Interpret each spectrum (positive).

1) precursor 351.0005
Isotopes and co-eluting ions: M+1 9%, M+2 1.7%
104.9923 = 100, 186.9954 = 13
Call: Reads as salt cluster ion (C8H12O8Na5+). Observed at 963 s.

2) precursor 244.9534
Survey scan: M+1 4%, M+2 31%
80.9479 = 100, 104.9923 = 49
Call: Likely inorganic or metal-containing ion. Observed at 964 s.

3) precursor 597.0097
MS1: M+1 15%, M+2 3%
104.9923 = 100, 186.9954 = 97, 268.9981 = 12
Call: Reads as salt cluster ion (C14H21O14Na8+). Observed at 965 s.

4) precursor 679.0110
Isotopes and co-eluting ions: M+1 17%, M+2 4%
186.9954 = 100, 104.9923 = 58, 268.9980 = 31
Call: Reads as salt cluster ion (C16H24O16Na9+). Observed at 965 s.

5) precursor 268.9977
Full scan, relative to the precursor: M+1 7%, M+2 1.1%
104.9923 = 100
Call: Reads as salt cluster ion (C6H9O6Na4+). A better scan would help confirm this. Observed at 970 s.

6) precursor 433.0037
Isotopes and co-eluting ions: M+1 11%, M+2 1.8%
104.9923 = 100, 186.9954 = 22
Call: Reads as salt cluster ion (C10H15O10Na6+). Observed at 970 s.

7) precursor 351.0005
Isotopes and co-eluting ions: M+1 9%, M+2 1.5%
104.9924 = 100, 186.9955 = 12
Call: Reads as salt cluster ion (C8H12O8Na5+). Observed at 970 s.

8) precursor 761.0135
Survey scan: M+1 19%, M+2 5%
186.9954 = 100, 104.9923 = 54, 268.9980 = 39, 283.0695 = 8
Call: Reads as salt cluster ion (C18H27O18Na10+). Observed at 971 s.

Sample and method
Organism: Mus musculus
MS platform: Thermo Exactive Plus Orbitrap
Genotype: wild type
Time: 9 h
Material: bone marrow-derived macrophages
Treatment: cystine starvation
Method: HILIC, positive mode
This injection: chromatography: HILIC; XBridge BEH Amide (150 x 2.1mm, 2.5um)
Data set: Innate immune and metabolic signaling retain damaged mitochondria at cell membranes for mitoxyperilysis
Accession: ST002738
